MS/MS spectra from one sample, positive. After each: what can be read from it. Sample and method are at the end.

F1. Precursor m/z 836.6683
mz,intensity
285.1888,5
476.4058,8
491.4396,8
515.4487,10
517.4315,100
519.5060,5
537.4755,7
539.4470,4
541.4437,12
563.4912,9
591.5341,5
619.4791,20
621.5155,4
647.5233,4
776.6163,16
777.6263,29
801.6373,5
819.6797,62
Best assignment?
Peaks explained: 801.6373 C53H85O5+, 776.6163 C50H82NO5+, 541.4437 C32H61O6+, 476.4058 C30H54NO3+. Best ion formula, uncertain: C53H90NO6+. Elutes at 65.4 min.

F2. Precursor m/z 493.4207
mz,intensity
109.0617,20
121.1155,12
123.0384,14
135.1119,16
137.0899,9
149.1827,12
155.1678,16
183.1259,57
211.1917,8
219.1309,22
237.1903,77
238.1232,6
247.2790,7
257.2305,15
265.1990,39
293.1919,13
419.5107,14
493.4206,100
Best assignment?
Ion formula C31H57O4+; adduct and structure open. A better scan would help confirm this. Much of the strong signal is not assigned to this ion. Elutes at 65.5 min.

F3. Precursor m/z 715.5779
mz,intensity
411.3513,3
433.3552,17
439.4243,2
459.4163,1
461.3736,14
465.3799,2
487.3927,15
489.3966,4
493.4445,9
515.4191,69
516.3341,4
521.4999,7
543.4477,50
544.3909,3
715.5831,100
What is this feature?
Ion formula C43H80NaO6+; adduct and structure open. A better scan would help confirm this. Much of the strong signal is not assigned to this ion. Elutes at 65.6 min.

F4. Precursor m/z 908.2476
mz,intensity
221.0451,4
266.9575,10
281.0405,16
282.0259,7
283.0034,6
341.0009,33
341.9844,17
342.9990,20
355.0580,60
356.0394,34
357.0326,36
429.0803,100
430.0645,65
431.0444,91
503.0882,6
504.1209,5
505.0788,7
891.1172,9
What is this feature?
Reads as siloxane background ion. A better scan would help confirm this. Elutes at 65.6 min.

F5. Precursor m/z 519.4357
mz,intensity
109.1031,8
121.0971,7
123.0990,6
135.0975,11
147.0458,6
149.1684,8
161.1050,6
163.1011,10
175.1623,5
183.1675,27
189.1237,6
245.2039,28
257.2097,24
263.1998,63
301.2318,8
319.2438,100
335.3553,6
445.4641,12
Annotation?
Ion formula C33H59O4+; adduct and structure open. A better scan would help confirm this. Much of the strong signal is not assigned to this ion. Elutes at 65.8 min.

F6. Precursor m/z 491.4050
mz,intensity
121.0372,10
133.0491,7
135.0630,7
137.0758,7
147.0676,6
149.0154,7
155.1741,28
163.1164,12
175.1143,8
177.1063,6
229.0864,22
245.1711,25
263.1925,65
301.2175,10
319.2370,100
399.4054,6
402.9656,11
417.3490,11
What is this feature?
Ion formula C31H55O4+; adduct and structure open. A better scan would help confirm this. Much of the strong signal is not assigned to this ion. Elutes at 65.8 min.

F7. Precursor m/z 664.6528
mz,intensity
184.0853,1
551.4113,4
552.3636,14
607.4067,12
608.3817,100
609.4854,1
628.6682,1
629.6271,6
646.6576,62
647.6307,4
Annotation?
Best ion formula, uncertain: C43H86NO3+. A better scan would help confirm this. Much of the strong signal is not assigned to this ion. Elutes at 65.9 min.

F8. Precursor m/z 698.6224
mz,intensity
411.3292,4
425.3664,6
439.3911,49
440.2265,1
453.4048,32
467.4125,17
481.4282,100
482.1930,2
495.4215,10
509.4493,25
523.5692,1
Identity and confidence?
Ion formula C42H84NO6+; adduct and structure open. A better scan would help confirm this. Elutes at 66.1 min.

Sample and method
Source: Mus musculus
Sample metadata: method: LC-MS/MS lipidomics, HSS T3 column, Velos Orbitrap, positive mode; material: lung; strain: C57BL/6J
Project: Lipidomics reveals dramatic lipid compositional changes in the maturing postnatal lung
